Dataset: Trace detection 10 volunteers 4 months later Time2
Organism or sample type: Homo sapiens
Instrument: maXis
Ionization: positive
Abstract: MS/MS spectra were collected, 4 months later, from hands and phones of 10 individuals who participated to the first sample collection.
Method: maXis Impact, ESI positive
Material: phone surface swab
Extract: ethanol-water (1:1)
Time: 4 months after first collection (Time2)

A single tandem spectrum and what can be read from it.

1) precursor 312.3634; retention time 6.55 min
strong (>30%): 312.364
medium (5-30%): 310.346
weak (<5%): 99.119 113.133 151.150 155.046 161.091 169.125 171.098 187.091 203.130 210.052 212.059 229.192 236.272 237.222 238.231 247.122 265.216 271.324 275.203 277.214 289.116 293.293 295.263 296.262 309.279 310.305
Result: Best ion formula, uncertain: C21H46N+.
